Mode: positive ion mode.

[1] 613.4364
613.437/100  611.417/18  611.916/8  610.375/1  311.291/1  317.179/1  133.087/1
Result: Best ion formula, uncertain: C32H62NaO9+. Another ion of the same compound would help confirm this. RT 513 s.

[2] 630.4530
117.093/100(C6H13O2+)  563.386/48  175.135/47(C9H19O3+)  389.255/46  505.342/46(C26H49O9+ loss of C6H16NNa)  447.299/40  621.427/35  233.178/32  331.212/25  313.202/21  115.077/17(C6H11O2+)  157.125/15  371.248/15  255.161/15(C14H23O4+)
Result: Best ion formula, uncertain: C32H65NNaO9+. Another ion of the same compound would help confirm this. RT 516 s.

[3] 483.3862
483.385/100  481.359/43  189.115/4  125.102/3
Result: Best ion formula, uncertain: C30H52NaO3+. A better scan would help confirm this. RT 518 s.

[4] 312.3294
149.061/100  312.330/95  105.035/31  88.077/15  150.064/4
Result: Composition C20H42NO+; not identified further. A better scan would help confirm this. RT 534 s.

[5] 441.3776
441.378/100(C30H49O2+ (precursor))  287.240/12(C20H31O+ loss of C10H18O)  189.165/6(C14H21+)  233.193/5(C16H25O+)  235.172/5(C15H23O2+)  149.098/5  121.102/4(C9H13+)  137.132/4(C10H17+)  107.087/4(C8H11+)  135.118/4(C10H15+)  149.133/3(C11H17+)  177.166/3(C13H21+)  109.102/3(C8H13+)  423.366/3(C30H47O+ loss of H2O)
Result: Likely 11-oxo-alpha-amyrin, CC1CCC2(C)CCC3(C)C(=CC(=O)C4C5(C)CCC(O)C(C)(C)C5CCC43C)C2C1C (C30H48O2, [M+H]+). RT 537 s.
Ranked candidates for C30H48O2 [M+H]+: 11-oxo-alpha-amyrin, CC1CCC2(C)CCC3(C)C(=CC(=O)C4C5(C)CCC(O)C(C)(C)C5CCC43C)C2C1C (71%) | 11-oxo-beta-amyrin, CC1(C)CCC2(C)CCC3(C)C(=CC(=O)C4C5(C)CCC(O)C(C)(C)C5CCC43C)C2C1 (16%) | none of these (13%)

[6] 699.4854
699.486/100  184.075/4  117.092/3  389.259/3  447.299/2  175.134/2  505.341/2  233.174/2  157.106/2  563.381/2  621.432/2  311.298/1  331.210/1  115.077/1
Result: Tentatively the lipid PC 30:4 (C38H68NO8P, [M+H]+). The selected precursor is its M+1 isotope peak. RT 539 s.

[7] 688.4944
117.093/100(C6H13O2+)  389.255/74(C20H37O7+)  447.297/73(C23H43O8+)  505.340/65(C26H49O9+ loss of C11H21NO)  175.134/63(C9H19O3+)  563.382/52(C29H55O10+ loss of C8H15N)  679.468/38  233.176/36(C12H25O4+)  621.423/35  331.213/34(C17H31O6+)  313.201/34(C17H29O5+)  99.082/34(C6H11O+)  115.077/26(C6H11O2+)  157.123/23(C9H17O2+)
Result: Best ion formula, uncertain: C37H70NO10+. RT 542 s.

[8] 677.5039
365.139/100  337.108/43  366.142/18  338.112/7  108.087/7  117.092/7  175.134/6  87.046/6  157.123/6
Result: Best ion formula, uncertain: C37H70N2NaO7+. A better scan would help confirm this. RT 542 s.

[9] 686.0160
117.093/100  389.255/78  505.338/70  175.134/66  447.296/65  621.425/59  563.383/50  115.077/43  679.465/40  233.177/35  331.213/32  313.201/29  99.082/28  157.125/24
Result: By mass alone: 99.082 C6H11O+. No confident formula. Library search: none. RT 544 s.

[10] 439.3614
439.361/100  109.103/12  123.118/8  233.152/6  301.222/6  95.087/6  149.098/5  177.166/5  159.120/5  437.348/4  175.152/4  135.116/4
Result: Composition C30H47O2+; not identified further. A better scan would help confirm this. RT 548 s.

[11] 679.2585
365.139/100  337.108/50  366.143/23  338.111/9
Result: Tentative formulas, best first: C31H44NaO15+ 0.11. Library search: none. RT 550 s.

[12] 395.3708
145.102/100(C11H13+)  159.118/95(C12H15+)  395.370/80(C29H47+ (precursor))  147.118/65(C11H15+)  133.102/52(C10H13+)  131.087/40(C10H11+)  95.087/33(C7H11+)  109.103/32  105.072/28(C8H9+)  107.087/26(C8H11+)  173.133/26(C13H17+)  161.133/24(C12H17+)  157.103/22(C12H13+)  199.150/21(C15H19+ loss of C14H28)
Result: Best ion formula, uncertain: C29H47+. Likely class: Steroids and steroid derivatives. RT 555 s.
Ranked candidates: Ikshusterol, CCC(CCC(C)C1CCC2C3C(O)C=C4CC(O)CCC4(C)C3CCC12C)C(C)C as [M+H-2H2O]+ (19%) | Stigmast-4-ene-3,6-diol, CCC(CCC(C)C1CCC2C3CC(O)C4=CC(O)CCC4(C)C3CCC12C)C(C)C as [M+H-2H2O]+ (4%) | CCC(CCC(C)C1CCC2C3C=CC4=CC=CCC4(C)C3CCC12C)C(C)C as [M+H]+ (4%) | none of these (73%)

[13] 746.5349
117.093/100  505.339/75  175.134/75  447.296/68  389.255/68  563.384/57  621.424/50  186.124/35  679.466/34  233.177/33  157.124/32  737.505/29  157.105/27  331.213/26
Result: By mass alone: 157.124 C9H17O2+. No confident formula. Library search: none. RT 564 s.

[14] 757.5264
757.527/100(C42H75N2NaO6P+ (precursor))  447.297/4  505.337/4  389.255/3  117.091/3(C6H13O2+)  563.383/3  175.134/2(C9H19O3+)  679.466/2  621.426/2  186.126/2(C11H17NNa+)  737.512/1  331.212/1  233.175/1  506.344/1
Result: Best ion formula, uncertain: C42H75N2NaO6P+. Another ion of the same compound would help confirm this. RT 565 s.

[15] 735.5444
184.075/100  117.092/80(C6H13O2+)  175.135/55  108.087/52  157.123/36(C9H17O2+)  87.046/36(C4H7O2+)  115.077/30(C6H11O2+)  233.174/29  99.082/27(C6H11O+)  137.108/23  166.129/11  367.270/11(C17H40N2O4P+)  309.231/8  291.221/7
Result: Best ion formula, uncertain: C42H76N2O6P+. A better scan would help confirm this. RT 565 s.

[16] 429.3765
429.376/100(C29H49O2+ (precursor))  411.364/19(C29H47O+ loss of H2O)  95.087/12(C7H11+)  135.118/10(C10H15+)  175.114/10(C12H15O+)  393.355/9(C29H45+ loss of 2 H2O)  145.102/8(C11H13+)  109.103/8  107.087/8(C8H11+)  157.103/7(C12H13+)  253.197/7  121.105/7  137.134/6(C10H17+)  147.118/6(C11H15+)
Result: Likely formula C29H48O2 ([M+H]+, ion C29H49O2+). Likely class: Steroids and steroid derivatives. RT 566 s.

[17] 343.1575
105.034/100(C7H5O+)  163.076/100(C10H11O2+ loss of C10H12O3)  340.361/61  341.362/55  88.076/12  164.080/8  106.037/7
Result: [M+H]+ of C20H22O5; probably Di(propylene glycol) dibenzoate, CC(COCC(C)OC(=O)c1ccccc1)OC(=O)c1ccccc1 or a near isomer. Likely class: Benzene and substituted derivatives. A better scan would help confirm this. RT 568 s.
Ranked candidates for C20H22O5 [M+H]+: Di(propylene glycol) dibenzoate, CC(COCC(C)OC(=O)c1ccccc1)OC(=O)c1ccccc1 (40%) | 2-(2-benzoyloxypropoxy)propyl benzoate, CC(COC(=O)c1ccccc1)OCC(C)OC(=O)c1ccccc1 (11%) | 2-(1-benzoyloxypropan-2-yloxy)propyl benzoate, CC(COC(=O)c1ccccc1)OC(C)COC(=O)c1ccccc1 (5%) | 3-(3-benzoyloxypropoxy)propyl benzoate, O=C(OCCCOCCCOC(=O)c1ccccc1)c1ccccc1 (5%) | none of these (39%)

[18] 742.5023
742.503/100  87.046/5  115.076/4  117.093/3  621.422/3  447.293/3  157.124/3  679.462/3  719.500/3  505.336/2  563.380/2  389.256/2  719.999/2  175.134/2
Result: By mass alone: 117.093 C6H13O2+, 87.046 C4H7O2+. No confident formula. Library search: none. RT 573 s.

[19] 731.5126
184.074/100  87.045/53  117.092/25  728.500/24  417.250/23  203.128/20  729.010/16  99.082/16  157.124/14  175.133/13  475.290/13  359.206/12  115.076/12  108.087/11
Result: By mass alone: 99.082 C6H11O+, 87.045 C4H7O2+. No confident formula. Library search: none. RT 573 s.

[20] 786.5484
786.548/100(C44H78NNaO7P+ (precursor))  447.297/4  505.340/4  563.379/4  117.092/4(C6H13O2+)  621.423/3  389.253/3  679.466/3  737.507/3  186.126/3  175.133/2(C9H19O3+)  233.177/2(C12H25O4+)  157.105/2  331.210/1
Result: Best ion formula, uncertain: C44H78NNaO7P+. Another ion of the same compound would help confirm this. RT 576 s.

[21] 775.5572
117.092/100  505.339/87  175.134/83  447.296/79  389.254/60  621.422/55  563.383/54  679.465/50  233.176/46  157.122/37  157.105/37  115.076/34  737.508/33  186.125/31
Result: No confident formula. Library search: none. RT 576 s.

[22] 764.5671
175.134/100(C9H19O3+)  117.092/95(C6H13O2+)  108.087/91  157.123/62(C9H17O2+)  115.076/44(C6H11O2+)  137.108/38  233.176/38(C12H25O4+)  99.083/32  87.046/32(C4H7O2+)  184.074/21(C5H15NO4P+)  291.218/18  309.231/16  166.127/15  425.311/14(C28H41O3+)
Result: Tentatively the lipid PC O-36:6 (C44H78NO7P, [M+H]+). A better scan would help confirm this. RT 577 s.

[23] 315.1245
149.061/100(C9H9O2+ loss of C9H10O3)  105.035/38(C7H5O+)  150.063/10
Result: [M+H]+ of C18H18O5; probably Diethylene glycol dibenzoate, O=C(OCCOCCOC(=O)c1ccccc1)c1ccccc1 or a near isomer. RT 577 s.
Ranked candidates for C18H18O5 [M+H]+: Diethylene glycol dibenzoate, O=C(OCCOCCOC(=O)c1ccccc1)c1ccccc1 (45%) | none of these (55%)

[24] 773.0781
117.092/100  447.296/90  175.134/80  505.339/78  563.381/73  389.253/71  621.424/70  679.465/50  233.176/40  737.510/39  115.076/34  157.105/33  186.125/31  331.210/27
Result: No confident formula. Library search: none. RT 578 s.

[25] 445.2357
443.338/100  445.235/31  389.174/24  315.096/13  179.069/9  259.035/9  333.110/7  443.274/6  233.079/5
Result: Best ion formula, uncertain: C20H39NaO7P+. A better scan would help confirm this. Much of the strong signal is not assigned to this ion. RT 579 s.

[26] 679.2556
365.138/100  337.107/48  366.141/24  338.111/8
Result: Tentative formulas, best first: C33H43O15+ 0.17; C40H39O10+ 0.11; C28H43N2O17+ 0.09. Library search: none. RT 580 s.

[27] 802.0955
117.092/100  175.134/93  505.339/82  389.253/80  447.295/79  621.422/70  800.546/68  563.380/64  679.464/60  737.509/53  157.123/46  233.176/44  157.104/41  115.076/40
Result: No confident formula. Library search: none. RT 592 s.

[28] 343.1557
105.035/100(C7H5O+)  163.077/95(C10H11O2+ loss of C10H12O3)  164.079/12  341.268/6  106.037/6
Result: Tentatively Di(propylene glycol) dibenzoate, CC(COCC(C)OC(=O)c1ccccc1)OC(=O)c1ccccc1 (C20H22O5, [M+H]+). Likely class: Benzene and substituted derivatives. RT 596 s.
Ranked candidates for C20H22O5 [M+H]+: Di(propylene glycol) dibenzoate, CC(COCC(C)OC(=O)c1ccccc1)OC(=O)c1ccccc1 (60%) | 2-(2-benzoyloxypropoxy)propyl benzoate, CC(COC(=O)c1ccccc1)OCC(C)OC(=O)c1ccccc1 (11%) | 3-(3-benzoyloxypropoxy)propyl benzoate, O=C(OCCCOCCCOC(=O)c1ccccc1)c1ccccc1 (10%) | 2-(1-benzoyloxypropan-2-yloxy)propyl benzoate, CC(COC(=O)c1ccccc1)OC(C)COC(=O)c1ccccc1 (9%) | none of these (10%)

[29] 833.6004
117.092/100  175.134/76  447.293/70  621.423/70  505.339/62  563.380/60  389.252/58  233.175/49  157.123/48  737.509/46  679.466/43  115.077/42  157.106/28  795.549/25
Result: No confident formula. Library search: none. RT 600 s.

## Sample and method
Organism: Homo sapiens
MS platform: maXis
Preparation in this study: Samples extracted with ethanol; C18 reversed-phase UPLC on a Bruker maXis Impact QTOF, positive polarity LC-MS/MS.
Clinical group: healthy late preterm infant
Material: feces
Method: C18 RP-UPLC maXis Impact positive mode
Tags: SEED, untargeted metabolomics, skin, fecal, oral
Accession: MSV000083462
